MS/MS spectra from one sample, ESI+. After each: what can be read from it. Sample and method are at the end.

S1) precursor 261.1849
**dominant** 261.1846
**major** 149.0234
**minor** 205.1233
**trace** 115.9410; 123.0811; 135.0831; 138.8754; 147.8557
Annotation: Precursor loses C4H8 to 205.1233. No confident formula. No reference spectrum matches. RT = 0.1 min

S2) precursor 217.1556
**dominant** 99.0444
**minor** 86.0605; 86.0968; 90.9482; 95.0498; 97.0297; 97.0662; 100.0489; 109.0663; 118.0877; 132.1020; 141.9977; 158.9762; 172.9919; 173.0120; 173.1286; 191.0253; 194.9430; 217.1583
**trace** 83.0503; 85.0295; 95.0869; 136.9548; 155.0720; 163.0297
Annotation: Ion formula probably C10H21N2O3+. A better scan would help confirm this. Confidence 0.85. RT = 0.5 min.
Peak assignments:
86.0605 C4H8NO+
86.0968 C5H12N+
95.0498 C6H7O+
99.0444 C5H7O2+
132.1020 C6H14NO2+ (loss of C4H7NO)
173.1286 C8H17N2O2+ (loss of C2H4O)

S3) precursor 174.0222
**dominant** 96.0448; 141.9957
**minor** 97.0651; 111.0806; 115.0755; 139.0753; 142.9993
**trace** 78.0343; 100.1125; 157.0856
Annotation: Precursor loses CH4O to 141.9957. Low-mass fragments fit 96.0448 C5H6NO+. Candidate ion formulas, none certain: C6H8NO3S+ 0.35. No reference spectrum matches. RT = 0.6 min

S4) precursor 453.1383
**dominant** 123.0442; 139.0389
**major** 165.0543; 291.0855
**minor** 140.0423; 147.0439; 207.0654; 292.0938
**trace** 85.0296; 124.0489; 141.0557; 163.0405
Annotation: [M+H]+ of C21H24O11; a weak lead is Catechin 7-O-glucopyranoside, OCC1OC(Oc2cc(O)c3c(c2)OC(c2ccc(O)c(O)c2)C(O)C3)C(O)C(O)C1O or something close to it. Likely class: Flavonoids. Confidence 0.50. RT = 0.7 min.
Ranked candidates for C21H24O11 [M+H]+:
0.50 Catechin 7-O-glucopyranoside, OCC1OC(Oc2cc(O)c3c(c2)OC(c2ccc(O)c(O)c2)C(O)C3)C(O)C(O)C1O
0.17 Catechin-5-O-glucoside, OCC1OC(Oc2cc(O)cc3c2CC(O)C(c2ccc(O)c(O)c2)O3)C(O)C(O)C1O
0.07 Catechin 4'-O-glucopyranoside, OCC1OC(Oc2ccc(C3Oc4cc(O)cc(O)c4CC3O)cc2O)C(O)C(O)C1O
0.05 Catechin 3'-glucoside, OCC1OC(Oc2cc(C3Oc4cc(O)cc(O)c4CC3O)ccc2O)C(O)C(O)C1O
0.21 something else
Peak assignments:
123.0442 C7H7O2+
139.0389 C7H7O3+
147.0439 C9H7O2+
165.0543 C9H9O3+
207.0654 C11H11O4+
291.0855 C15H15O6+

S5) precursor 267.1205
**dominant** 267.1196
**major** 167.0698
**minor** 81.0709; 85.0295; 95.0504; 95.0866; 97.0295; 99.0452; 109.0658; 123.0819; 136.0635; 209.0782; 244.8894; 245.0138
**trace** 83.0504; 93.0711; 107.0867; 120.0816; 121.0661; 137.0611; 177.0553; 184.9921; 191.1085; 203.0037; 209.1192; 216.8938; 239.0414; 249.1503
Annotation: No confident formula. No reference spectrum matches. RT = 0.7 min

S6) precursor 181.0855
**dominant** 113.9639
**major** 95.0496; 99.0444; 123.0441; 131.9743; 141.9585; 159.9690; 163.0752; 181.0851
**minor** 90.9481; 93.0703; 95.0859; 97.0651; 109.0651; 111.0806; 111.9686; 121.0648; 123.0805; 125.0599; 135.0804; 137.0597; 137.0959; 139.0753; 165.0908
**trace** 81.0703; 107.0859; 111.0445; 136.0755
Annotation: Ion formula probably C10H13O3+. Some main peaks are unassigned, so the spectrum may be mixed. RT = 0.8 min

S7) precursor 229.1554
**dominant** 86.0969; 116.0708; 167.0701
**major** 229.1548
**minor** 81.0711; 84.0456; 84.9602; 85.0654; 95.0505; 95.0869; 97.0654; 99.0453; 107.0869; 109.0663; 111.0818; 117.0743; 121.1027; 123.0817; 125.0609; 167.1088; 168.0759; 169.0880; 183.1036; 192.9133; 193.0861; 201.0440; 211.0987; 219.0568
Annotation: C11H21N2O3+; most likely C11H20N2O3 as [M+H]+. No structure assigned. Likely class: Carboxylic acids and derivatives. A better scan would help confirm this. Confidence 0.86. RT = 0.8 min.
Ranked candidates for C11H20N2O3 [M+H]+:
0.08 Leucylproline, CC(C)CC(N)C(=O)N1CCCC1C(=O)O
0.03 H-Ile-Pro-OH, CCC(C)C(N)C(=O)N1CCCC1C(=O)O
0.89 something else
Peak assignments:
85.0654 C5H9O+
86.0969 C5H12N+
97.0654 C6H9O+
116.0708 C5H10NO2+
229.1548 precursor

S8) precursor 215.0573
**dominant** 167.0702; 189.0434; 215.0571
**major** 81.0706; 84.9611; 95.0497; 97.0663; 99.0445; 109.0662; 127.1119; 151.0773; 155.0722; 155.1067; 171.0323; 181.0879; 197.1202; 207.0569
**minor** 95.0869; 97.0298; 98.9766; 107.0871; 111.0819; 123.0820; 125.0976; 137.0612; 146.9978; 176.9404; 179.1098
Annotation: Low-mass fragments fit 99.0445 C5H7O2+, 95.0497 C6H7O+, 81.0706 C6H9+. No confident formula. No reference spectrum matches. RT = 0.8 min

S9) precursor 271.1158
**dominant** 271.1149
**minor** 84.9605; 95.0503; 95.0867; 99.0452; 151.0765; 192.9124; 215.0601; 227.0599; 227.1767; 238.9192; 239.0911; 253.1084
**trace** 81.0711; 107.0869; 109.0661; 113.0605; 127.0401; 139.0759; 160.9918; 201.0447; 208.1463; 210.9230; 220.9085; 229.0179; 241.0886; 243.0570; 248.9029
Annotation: No confident formula. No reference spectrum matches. RT = 0.9 min

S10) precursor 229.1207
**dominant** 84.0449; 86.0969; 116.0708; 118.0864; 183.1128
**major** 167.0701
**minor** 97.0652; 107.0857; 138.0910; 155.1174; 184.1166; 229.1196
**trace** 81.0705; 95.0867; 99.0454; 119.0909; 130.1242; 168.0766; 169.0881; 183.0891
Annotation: Low-mass fragments fit 107.0857 C8H11+, 97.0652 C6H9O+, 86.0969 C5H12N+, 84.0449 C4H6NO+. Commonly read as 86.0969 (leucine or isoleucine immonium), 84.0449 (glutamate or glutamine fragment), though other structures fit. No confident formula. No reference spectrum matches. RT = 1.0 min

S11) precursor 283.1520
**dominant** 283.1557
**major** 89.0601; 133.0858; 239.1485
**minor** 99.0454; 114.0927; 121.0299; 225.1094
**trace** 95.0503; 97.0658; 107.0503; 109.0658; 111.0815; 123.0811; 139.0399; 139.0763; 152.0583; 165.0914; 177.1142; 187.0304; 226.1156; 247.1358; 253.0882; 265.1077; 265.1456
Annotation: Low-mass fragments fit 133.0858 C6H13O3+, 89.0601 C4H9O2+. Commonly read as 133.0858 (polyethylene glycol unit), 89.0601 (polyethylene glycol unit), though other structures fit. No confident formula. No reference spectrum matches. RT = 1.1 min

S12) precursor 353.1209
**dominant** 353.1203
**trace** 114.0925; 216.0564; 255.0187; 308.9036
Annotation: Ion formula probably C15H22NaO8+. This ion alone may not settle the call. RT = 1.1 min

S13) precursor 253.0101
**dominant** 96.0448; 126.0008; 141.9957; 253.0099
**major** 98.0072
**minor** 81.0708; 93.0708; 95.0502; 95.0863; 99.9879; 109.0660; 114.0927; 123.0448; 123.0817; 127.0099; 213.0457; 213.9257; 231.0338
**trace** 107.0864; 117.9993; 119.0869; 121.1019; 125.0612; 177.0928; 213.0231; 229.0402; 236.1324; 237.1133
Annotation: Candidate ion formulas, none certain: C10H9N2O2S2+ 0.10. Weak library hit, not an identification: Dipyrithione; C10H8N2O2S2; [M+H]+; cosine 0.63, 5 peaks. RT = 1.3 min

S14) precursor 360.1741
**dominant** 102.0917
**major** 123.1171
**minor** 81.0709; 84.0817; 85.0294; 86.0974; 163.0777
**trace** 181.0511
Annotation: Low-mass fragments fit 123.1171 C9H15+, 102.0917 C5H12NO+. Candidate ion formulas, none certain: C19H26N3O2S+ 0.14. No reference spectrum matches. RT = 1.4 min

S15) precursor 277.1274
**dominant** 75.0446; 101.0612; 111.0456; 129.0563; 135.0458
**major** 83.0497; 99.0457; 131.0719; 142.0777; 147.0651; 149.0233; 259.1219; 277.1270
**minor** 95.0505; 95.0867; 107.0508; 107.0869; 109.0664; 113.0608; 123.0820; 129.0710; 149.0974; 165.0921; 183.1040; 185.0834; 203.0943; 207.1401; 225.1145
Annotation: Ion formula probably C12H21O7+. This ion alone may not settle the call. Some main peaks are unassigned, so the spectrum may be mixed. RT = 1.6 min

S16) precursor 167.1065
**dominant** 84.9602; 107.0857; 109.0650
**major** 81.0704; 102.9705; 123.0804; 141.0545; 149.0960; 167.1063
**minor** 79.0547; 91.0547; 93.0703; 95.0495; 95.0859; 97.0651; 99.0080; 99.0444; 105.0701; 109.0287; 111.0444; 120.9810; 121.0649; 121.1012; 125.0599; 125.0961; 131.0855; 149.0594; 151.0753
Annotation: C10H15O2+; most likely C10H14O2 as [M+H]+. No structure assigned. Confidence 0.80. RT = 2.0 min.
Peak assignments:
79.0547 C6H7+ (loss of C4H8O2)
81.0704 C6H9+ (loss of C4H6O2)
91.0547 C7H7+ (loss of C3H8O2)
93.0703 C7H9+ (loss of C3H6O2)
95.0495 C6H7O+ (loss of C4H8O)
95.0859 C7H11+ (loss of C3H4O2)
97.0651 C6H9O+ (loss of C4H6O)
99.0444 C5H7O2+ (loss of C5H8)
105.0701 C8H9+ (loss of C2H6O2)
107.0857 C8H11+ (loss of C2H4O2)
109.0287 C6H5O2+ (loss of C4H10)
109.0650 C7H9O+ (loss of C3H6O)
111.0444 C6H7O2+ (loss of C4H8)
121.0649 C8H9O+ (loss of C2H6O)
125.0599 C7H9O2+ (loss of C3H6)
131.0855 C10H11+ (loss of 2 H2O)
149.0960 C10H13O+ (loss of H2O)
151.0753 C9H11O2+ (loss of CH4)
167.1063 precursor

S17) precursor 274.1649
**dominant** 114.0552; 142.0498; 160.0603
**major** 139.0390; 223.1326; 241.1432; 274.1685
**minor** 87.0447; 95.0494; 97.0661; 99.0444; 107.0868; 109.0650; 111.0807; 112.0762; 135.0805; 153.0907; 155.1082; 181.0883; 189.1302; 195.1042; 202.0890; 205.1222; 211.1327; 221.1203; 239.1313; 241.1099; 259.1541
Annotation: C13H24NO5+; most likely C13H23NO5 as [M+H]+. No structure assigned. Likely class: Carboxylic acids and derivatives. Confidence 0.82. RT = 2.1 min.
Peak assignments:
87.0447 C4H7O2+
95.0494 C6H7O+
99.0444 C5H7O2+
109.0650 C7H9O+
111.0807 C7H11O+
112.0762 C6H10NO+
114.0552 C5H8NO2+
139.0390 C7H7O3+
142.0498 C6H8NO3+
153.0907 C9H13O2+
160.0603 C6H10NO4+
211.1327 C12H19O3+ (loss of CH5NO2)

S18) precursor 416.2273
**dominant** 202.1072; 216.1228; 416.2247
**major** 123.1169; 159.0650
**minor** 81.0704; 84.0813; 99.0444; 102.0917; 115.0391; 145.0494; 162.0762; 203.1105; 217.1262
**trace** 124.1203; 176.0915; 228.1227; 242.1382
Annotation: Candidate ion formulas, none certain: C20H34NO8+ 0.79. If C20H34NO8+: main product ions: 242.1382 C12H20NO4+, 228.1227 C11H18NO4+, 216.1228 C10H18NO4+, 202.1072 C9H16NO4+, 176.0915 C7H14NO4+, 162.0762 C6H12NO4+, 159.0650 C7H11O4+, 145.0494 C6H9O4+, 123.1169 C9H15+, 115.0391 C5H7O3+, 99.0444 C5H7O2+, 81.0704 C6H9+. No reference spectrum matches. RT = 2.2 min

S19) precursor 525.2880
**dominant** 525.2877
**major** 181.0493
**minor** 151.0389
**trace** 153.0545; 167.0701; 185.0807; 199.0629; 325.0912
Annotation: Likely undecaethylene glycol, OCCOCCOCCOCCOCCOCCOCCOCCOCCOCCOCCO (C22H46O12, [M+Na]+). Likely class: Organooxygen compounds. This ion alone may not settle the call. Confidence 0.90. RT = 2.4 min.
Peak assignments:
151.0389 C8H7O3+
153.0545 C8H9O3+
167.0701 C9H11O3+
181.0493 C9H9O4+
185.0807 C9H13O4+
525.2877 precursor

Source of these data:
Source: Homo sapiens
Instrument: Q Exactive
Preparation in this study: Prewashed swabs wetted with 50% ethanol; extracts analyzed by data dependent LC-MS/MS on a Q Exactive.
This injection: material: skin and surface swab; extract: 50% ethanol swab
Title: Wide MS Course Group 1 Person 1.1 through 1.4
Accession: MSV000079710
